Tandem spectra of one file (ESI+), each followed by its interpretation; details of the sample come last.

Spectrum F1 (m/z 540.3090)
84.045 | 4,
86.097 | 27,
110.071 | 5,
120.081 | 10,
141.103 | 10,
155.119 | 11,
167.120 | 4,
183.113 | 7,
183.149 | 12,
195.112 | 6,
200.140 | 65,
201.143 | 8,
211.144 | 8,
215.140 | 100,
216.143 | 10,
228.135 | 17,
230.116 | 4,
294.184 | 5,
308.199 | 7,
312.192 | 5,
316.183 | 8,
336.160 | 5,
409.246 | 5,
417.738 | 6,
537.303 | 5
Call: By mass alone: 141.103 C7H13N2O+, 120.081 C8H10N+, 86.097 C5H12N+. RT = 2.6 min

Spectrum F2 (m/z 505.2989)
84.044 | 6 C4H6NO+,
86.096 | 21 C5H12N+,
101.073 | 6,
110.071 | 5 C5H8N3+,
115.086 | 6 C5H11N2O+,
116.070 | 5 C5H10NO2+,
120.081 | 10 C8H10N+,
129.101 | 5 C6H13N2O+,
133.061 | 4 C4H9N2O3+,
136.076 | 20 C8H10NO+,
169.135 | 7,
197.128 | 13 C10H17N2O2+,
198.127 | 6 C14H16N+,
213.087 | 6 C9H13N2O4+,
215.139 | 10 C10H19N2O3+,
226.119 | 26 C10H16N3O3+,
229.155 | 72 C11H21N2O3+,
230.114 | 100,
230.157 | 9,
231.116 | 10,
249.162 | 7 C19H21+,
277.155 | 4 C15H21N2O3+,
325.188 | 8,
339.204 | 6,
438.269 | 6,
468.245 | 5
Call: Best ion formula, uncertain: C26H41N4O6+. Estimated probability 0.56. RT = 2.6 min

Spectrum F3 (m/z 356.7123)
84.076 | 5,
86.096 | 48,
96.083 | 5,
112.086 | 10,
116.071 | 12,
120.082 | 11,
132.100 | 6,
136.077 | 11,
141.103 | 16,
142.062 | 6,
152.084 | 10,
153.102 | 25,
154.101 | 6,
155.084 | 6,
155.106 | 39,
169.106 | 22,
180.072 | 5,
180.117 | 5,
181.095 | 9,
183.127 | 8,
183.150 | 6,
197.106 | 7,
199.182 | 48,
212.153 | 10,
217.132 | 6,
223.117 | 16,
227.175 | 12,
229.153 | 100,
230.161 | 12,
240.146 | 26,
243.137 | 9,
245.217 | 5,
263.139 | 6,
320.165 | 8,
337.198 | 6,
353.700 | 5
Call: By mass alone: 141.103 C7H13N2O+, 116.071 C5H10NO2+, 86.096 C5H12N+. RT = 2.6 min

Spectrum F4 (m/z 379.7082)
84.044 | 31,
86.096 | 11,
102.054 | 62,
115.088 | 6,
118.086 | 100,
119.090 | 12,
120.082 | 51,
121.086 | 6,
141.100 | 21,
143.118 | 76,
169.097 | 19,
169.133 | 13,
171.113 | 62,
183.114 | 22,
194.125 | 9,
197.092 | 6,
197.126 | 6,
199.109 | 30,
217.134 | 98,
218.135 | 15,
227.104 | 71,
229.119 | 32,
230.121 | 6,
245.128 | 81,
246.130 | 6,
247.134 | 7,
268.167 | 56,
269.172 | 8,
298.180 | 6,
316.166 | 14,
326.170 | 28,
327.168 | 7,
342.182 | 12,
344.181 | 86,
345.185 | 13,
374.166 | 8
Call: By mass alone: 143.118 C7H15N2O+, 120.082 C8H10N+, 118.086 C5H12NO2+, 102.054 C4H8NO2+, 86.096 C5H12N+, 84.044 C4H6NO+. RT = 2.7 min

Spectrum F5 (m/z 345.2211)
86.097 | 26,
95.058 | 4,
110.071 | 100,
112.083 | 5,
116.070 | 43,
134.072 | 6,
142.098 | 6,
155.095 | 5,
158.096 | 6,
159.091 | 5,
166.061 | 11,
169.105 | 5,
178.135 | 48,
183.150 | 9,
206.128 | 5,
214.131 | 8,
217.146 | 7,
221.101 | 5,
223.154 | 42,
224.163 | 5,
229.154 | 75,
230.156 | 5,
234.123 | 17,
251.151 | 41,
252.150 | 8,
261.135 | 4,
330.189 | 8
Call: Probably not a sample metabolite as such: magnesium adduct ion, MgC13H34N2O5Na+. Estimated probability 0.51. RT = 2.7 min

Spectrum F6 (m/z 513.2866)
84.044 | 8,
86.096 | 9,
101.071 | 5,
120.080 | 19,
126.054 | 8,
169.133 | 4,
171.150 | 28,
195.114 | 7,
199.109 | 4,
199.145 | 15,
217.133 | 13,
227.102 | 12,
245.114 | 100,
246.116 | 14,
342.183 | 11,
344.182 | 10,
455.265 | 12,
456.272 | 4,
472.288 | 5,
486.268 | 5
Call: By mass alone: 171.150 C9H19N2O+, 101.071 C4H9N2O+, 86.096 C5H12N+, 84.044 C4H6NO+. RT = 2.7 min

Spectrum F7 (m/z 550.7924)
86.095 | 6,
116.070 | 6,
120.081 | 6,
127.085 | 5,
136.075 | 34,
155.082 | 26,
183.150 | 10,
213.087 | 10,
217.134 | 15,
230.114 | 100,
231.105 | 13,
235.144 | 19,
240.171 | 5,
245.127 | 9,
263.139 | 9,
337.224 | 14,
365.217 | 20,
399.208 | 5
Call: By mass alone: 120.081 C8H10N+, 116.070 C5H10NO2+, 86.095 C5H12N+. RT = 2.7 min

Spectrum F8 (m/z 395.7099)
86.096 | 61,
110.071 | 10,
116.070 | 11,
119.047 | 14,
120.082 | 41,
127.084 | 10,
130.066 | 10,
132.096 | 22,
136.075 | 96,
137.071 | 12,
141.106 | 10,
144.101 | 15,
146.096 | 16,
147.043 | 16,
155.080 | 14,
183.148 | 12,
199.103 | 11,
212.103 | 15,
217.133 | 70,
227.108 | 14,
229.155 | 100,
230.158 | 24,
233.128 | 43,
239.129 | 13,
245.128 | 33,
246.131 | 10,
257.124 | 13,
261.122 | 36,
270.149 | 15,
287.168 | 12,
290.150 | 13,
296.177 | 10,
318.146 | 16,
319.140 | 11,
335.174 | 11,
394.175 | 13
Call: By mass alone: 146.096 C10H12N+, 130.066 C9H8N+, 116.070 C5H10NO2+, 86.096 C5H12N+. RT = 2.8 min

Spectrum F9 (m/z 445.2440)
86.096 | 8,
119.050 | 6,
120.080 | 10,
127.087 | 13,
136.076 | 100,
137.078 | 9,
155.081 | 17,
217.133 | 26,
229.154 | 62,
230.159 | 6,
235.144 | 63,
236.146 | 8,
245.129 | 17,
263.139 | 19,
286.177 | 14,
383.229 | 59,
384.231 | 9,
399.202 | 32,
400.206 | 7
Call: Neutral losses: C2H6O to 399.202. By mass alone: 127.087 C6H11N2O+, 86.096 C5H12N+. Candidate ion formulas, none certain: C23H33N4O5+ (94% of fragment height). RT = 2.8 min

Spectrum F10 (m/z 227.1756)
86.096 | 57 C5H12N+,
114.091 | 7 C6H12NO+,
154.159 | 24 C10H20N+,
155.163 | 4,
182.154 | 13 C11H20NO+,
199.180 | 24 C11H23N2O+,
200.181 | 4,
227.175 | 100 C12H23N2O2+ (precursor)
Call: [M+H]+ of C12H22N2O2; a weak lead is Cyclo(L-leucyl-leucyl), CC(C)CC1NC(=O)C(CC(C)C)NC1=O or something close to it. Likely class: Carboxylic acids and derivatives. Estimated probability 0.50. RT = 2.8 min.
Chance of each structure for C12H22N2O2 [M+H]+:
  Cyclo(L-leucyl-leucyl), CC(C)CC1NC(=O)C(CC(C)C)NC1=O, p=50%
  Cyclo-(Leu-Ile), CCC(C)C1N=C(O)C(CC(C)C)N=C1O, p=4%
  something else, p=46%

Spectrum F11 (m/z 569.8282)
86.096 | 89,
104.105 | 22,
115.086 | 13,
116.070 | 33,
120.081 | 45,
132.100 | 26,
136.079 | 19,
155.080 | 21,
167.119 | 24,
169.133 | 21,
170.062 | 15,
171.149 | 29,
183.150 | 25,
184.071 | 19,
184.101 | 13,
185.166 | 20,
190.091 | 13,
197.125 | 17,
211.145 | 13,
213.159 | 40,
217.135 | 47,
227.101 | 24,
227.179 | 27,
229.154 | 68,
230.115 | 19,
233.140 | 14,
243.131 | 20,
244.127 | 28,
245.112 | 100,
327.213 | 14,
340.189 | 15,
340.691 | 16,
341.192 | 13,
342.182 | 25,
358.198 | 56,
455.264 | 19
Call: By mass alone: 120.081 C8H10N+, 116.070 C5H10NO2+, 115.086 C5H11N2O+, 86.096 C5H12N+. RT = 2.8 min

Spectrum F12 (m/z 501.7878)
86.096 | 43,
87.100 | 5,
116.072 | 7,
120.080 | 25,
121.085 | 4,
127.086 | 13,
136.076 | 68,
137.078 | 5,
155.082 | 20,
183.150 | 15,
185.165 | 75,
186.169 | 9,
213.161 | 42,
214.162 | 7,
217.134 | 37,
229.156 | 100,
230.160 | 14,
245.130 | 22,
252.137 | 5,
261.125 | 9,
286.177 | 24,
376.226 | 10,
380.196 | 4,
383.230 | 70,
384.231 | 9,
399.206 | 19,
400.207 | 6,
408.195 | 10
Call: By mass alone: 120.080 C8H10N+, 86.096 C5H12N+. RT = 2.9 min

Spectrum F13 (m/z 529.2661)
86.096 | 14 C5H12N+,
127.089 | 4,
130.066 | 42 C9H8N+,
155.085 | 4 C12H11+,
158.058 | 7,
227.118 | 81 C14H15N2O+,
228.123 | 15,
229.158 | 39 C16H21O+,
255.113 | 100 C15H15N2O2+,
256.117 | 9,
283.109 | 65 C16H15N2O3+,
284.112 | 13,
380.162 | 8
Call: Best ion formula, uncertain: C27H37N4O7+. Another ion of the same compound would help confirm this. Estimated probability 0.87. RT = 3.0 min

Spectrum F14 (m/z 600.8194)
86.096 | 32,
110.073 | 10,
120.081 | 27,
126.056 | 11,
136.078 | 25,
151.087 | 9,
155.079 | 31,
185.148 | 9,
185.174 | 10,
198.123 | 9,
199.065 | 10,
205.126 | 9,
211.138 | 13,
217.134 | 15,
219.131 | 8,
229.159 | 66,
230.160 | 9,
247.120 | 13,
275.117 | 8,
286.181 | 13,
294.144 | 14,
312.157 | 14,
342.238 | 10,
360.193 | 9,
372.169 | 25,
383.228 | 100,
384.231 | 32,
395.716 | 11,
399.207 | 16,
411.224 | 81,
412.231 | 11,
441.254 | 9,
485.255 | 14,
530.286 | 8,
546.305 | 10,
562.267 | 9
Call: By mass alone: 120.081 C8H10N+, 86.096 C5H12N+. RT = 3.0 min

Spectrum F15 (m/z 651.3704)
86.096 | 11 C5H12N+,
120.082 | 7,
130.050 | 5 C5H8NO3+,
136.076 | 6 C8H10NO+,
147.079 | 11 C8H9N3+•,
183.150 | 6 C10H19N2O+,
201.128 | 5 C14H17O+,
215.139 | 10 C10H19N2O3+,
244.130 | 100,
245.131 | 10,
309.181 | 13,
310.182 | 7,
408.241 | 6,
556.983 | 4,
648.286 | 5
Call: Likely formula C31H50N6O9 ([M+H]+, ion C31H51N6O9+). Estimated probability 0.83. RT = 3.1 min.
Chance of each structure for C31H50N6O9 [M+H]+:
  CCCCCC=CC(=O)NC(CO)C(=O)N1CCCC1C(=O)NC(C(=O)N1CCCC1C(=O)NC(CCC(N)=O)C(=O)O)C(C)C (in silico), p=14%
  something else, p=86%

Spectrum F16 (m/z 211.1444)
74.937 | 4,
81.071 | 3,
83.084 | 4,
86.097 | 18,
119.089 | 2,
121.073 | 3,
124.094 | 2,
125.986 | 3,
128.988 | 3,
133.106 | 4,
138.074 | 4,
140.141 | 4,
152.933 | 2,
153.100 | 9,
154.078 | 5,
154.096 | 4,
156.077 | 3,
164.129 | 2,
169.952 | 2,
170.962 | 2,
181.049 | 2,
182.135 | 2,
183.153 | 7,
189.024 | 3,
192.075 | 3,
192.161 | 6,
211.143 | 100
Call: Likely formula C11H18N2O2 ([M+H]+, ion C11H19N2O2+). RT = 3.1 min

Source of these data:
Organism listed for the study: Homo sapiens
Mass spectrometer: maXis
Medium: reinforced clostridial medium
Strain: Enterococcus faecium E417
Setting: anaerobic
Method: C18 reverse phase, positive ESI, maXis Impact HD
Extract: SPE, 100% methanol elution
Material: culture supernatant
Study: HMP cultures full set
Accession: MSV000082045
